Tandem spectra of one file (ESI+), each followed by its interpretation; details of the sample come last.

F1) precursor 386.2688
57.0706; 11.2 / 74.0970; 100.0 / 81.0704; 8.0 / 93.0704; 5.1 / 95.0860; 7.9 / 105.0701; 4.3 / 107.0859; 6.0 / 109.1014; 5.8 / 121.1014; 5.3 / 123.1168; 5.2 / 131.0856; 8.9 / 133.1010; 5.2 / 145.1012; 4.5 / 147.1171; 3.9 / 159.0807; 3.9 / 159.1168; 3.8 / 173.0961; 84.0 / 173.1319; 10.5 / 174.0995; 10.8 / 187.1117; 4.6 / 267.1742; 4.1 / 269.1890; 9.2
Tentative composition C24H36NO3+. Observed at 502 s.

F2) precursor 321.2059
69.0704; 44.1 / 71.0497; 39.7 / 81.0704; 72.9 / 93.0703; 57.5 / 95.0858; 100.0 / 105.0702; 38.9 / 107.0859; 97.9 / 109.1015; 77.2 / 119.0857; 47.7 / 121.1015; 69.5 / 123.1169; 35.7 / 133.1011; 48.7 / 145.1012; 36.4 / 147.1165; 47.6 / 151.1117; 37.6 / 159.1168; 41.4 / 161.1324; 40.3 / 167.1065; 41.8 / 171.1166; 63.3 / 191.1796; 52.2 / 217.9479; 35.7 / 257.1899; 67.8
Peaks explained: 109.1015 C8H13+, 107.0859 C8H11+, 95.0858 C7H11+, 81.0704 C6H9+. Likely formula C19H28O4 ([M+H]+, ion C19H29O4+). Observed at 503 s.
Possible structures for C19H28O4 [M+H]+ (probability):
CC1(C(=O)O)CCCC2(C)C3CCC4(O)CC3(CCC12)CC4=O, p=0.09
3-HYDROXY-4-(SUCCIN-2-YL)-CARYOLANE delta-LACTONE, CC12CCC3C(CC3(C)C)C3(C1)OC(=O)CC(C(=O)O)C3CC2, p=0.03
CC1(C(=O)O)CCCC2(C)C3CCC4CC3(CCC12)CC(=O)O4, p=0.03
other, p=0.85

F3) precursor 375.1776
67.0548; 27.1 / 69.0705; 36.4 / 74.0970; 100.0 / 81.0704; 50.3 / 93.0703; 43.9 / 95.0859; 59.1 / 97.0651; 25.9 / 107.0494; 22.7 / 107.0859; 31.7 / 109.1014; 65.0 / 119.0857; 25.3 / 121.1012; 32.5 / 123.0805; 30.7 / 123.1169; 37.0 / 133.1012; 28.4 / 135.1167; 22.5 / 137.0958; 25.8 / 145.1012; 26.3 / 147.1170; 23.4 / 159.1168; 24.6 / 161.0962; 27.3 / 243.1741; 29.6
Tentative composition C19H28NaO6+. This ion alone may not settle the call. Observed at 504 s.

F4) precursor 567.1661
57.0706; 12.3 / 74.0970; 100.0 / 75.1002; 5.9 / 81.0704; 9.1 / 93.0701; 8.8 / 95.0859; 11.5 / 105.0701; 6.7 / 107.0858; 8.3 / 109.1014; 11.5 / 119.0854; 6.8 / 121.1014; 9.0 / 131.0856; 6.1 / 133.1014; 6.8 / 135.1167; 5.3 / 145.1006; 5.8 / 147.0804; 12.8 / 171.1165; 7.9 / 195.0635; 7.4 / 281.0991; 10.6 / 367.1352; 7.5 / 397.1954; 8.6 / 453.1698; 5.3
Fragments with one fitting formula: 109.1014 C8H13+, 95.0859 C7H11+, 74.0970 C4H12N+. Observed at 504 s.

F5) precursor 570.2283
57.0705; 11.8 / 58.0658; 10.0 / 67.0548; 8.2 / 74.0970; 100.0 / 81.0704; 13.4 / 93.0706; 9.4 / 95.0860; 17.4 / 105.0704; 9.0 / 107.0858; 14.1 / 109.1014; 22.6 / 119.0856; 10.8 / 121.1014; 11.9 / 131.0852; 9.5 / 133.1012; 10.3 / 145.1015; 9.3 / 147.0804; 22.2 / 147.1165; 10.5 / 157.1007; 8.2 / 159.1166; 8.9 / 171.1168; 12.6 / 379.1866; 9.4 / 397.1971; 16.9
Formula candidates: C25H36N3O12+ (score 0.26, explains 79%). Fragments with one fitting formula: 109.1014 C8H13+, 95.0860 C7H11+, 74.0970 C4H12N+. Observed at 505 s.

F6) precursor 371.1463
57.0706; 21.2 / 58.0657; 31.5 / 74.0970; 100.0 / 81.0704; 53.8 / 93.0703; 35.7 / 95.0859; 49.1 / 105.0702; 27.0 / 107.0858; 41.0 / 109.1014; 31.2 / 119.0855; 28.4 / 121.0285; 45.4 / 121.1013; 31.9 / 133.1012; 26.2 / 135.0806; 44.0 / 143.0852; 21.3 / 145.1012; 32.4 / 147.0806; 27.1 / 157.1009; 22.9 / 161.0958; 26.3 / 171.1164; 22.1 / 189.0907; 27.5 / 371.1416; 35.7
Fragments with one fitting formula: 95.0859 C7H11+, 81.0704 C6H9+, 74.0970 C4H12N+. Observed at 505 s.

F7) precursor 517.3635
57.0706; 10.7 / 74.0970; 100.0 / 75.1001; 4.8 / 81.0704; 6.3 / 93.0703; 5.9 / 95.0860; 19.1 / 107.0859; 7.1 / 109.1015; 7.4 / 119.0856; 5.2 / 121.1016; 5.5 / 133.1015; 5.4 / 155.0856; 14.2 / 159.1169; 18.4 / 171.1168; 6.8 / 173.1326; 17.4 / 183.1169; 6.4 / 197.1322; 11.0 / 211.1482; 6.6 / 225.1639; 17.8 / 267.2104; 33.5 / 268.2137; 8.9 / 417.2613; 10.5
Formula candidates: C30H49N2O5+ (score 0.78, explains 82%). Under C30H49N2O5+: assigned ions: 267.2104 C20H27+, 74.0970 C4H12N+. Observed at 505 s.

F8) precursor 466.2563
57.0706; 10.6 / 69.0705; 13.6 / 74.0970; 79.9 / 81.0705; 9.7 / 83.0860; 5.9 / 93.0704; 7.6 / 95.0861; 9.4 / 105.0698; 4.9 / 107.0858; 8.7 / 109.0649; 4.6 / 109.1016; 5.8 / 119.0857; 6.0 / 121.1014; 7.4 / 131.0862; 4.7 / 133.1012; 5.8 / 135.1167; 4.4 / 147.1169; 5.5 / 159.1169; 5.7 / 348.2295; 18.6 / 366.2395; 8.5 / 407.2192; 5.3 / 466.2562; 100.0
Tentative composition C26H37NNaO5+. This ion alone may not settle the call. Observed at 506 s.

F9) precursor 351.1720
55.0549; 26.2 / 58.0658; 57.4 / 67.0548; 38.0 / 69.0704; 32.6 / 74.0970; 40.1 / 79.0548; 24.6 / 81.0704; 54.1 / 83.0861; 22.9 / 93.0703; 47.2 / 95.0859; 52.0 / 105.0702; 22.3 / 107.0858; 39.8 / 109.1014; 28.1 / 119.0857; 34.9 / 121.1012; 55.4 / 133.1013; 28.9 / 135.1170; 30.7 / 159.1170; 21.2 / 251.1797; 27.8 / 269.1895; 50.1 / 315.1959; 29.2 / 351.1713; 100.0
Neutral losses: HCl to 315.1959. Fragments with one fitting formula: 95.0859 C7H11+, 93.0703 C7H9+, 81.0704 C6H9+. Observed at 507 s.

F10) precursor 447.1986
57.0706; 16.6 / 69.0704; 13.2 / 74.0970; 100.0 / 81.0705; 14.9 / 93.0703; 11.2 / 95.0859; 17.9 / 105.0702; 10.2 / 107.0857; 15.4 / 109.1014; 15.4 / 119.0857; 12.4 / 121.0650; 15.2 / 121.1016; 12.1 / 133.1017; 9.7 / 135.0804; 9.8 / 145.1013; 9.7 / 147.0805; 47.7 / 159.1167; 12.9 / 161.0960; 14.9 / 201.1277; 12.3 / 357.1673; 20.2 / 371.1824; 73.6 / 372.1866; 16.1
Assigned ions: 371.1824 C20H28NaO5+, 357.1673 C19H26NaO5+, 95.0859 C7H11+, 57.0706 C4H9+. Tentative composition C22H32NaO8+. Observed at 508 s.

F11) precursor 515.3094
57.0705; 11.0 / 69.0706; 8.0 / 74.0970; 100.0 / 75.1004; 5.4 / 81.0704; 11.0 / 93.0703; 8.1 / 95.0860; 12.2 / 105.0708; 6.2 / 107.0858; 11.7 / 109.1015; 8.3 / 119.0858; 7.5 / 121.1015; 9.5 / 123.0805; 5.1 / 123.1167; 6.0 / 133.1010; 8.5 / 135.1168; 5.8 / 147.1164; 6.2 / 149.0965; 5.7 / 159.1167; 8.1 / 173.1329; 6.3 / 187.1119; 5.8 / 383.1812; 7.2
Fragments with one fitting formula: 107.0858 C8H11+, 95.0860 C7H11+, 74.0970 C4H12N+. Observed at 508 s.

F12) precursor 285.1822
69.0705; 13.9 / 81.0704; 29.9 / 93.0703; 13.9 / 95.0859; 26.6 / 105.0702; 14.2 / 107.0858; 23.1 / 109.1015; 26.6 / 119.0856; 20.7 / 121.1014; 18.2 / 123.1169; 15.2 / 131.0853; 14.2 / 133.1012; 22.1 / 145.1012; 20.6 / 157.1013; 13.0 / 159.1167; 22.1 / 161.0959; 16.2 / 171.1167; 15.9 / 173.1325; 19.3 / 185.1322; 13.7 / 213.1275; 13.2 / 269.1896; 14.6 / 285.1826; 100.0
Likely formula C17H26O2 ([M+Na]+, ion C17H26NaO2+). This ion alone may not settle the call. Observed at 510 s.

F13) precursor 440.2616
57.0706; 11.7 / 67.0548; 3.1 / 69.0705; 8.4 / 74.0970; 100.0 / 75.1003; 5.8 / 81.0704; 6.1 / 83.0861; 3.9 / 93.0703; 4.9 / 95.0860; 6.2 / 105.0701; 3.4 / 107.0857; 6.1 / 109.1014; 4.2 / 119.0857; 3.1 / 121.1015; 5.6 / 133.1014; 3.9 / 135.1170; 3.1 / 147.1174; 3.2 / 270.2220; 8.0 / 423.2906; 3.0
Formula candidates: C27H38NO2S+ (score 0.15, explains 80%); C21H39NNaO7+ (score 0.09, explains 80%). Fragments with one fitting formula: 95.0860 C7H11+, 81.0704 C6H9+, 74.0970 C4H12N+. Observed at 511 s.

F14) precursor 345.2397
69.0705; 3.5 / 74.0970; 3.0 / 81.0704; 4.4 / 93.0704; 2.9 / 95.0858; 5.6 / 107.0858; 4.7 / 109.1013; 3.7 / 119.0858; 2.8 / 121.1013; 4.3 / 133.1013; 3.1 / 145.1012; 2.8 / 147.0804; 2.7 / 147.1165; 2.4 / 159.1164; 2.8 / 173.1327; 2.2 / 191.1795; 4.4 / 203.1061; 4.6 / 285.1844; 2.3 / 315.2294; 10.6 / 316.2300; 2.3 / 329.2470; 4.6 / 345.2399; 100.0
Likely formula C20H34O3 ([M+Na]+, ion C20H34NaO3+). This scan alone may not settle the call. Observed at 511 s.

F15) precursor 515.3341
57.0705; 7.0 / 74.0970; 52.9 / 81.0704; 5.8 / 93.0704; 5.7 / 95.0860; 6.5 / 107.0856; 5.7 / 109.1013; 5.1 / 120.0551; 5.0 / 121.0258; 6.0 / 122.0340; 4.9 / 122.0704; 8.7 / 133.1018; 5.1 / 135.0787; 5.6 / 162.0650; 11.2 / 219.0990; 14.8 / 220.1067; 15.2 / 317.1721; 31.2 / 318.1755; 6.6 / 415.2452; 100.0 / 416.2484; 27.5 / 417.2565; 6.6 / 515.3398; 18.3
Tentative composition C29H48NaO6+. This ion alone may not settle the call. Observed at 512 s.

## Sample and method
Source given for the study: environmental samples
Mass spectrometer: Q Exactive HF
Preparation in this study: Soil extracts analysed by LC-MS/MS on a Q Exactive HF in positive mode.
Method: positive mode LC-MS/MS, Q Exactive HF
Material: forest soil
Setting: forest
Project: Tuebingen Forest Soil Meta-Metabolome
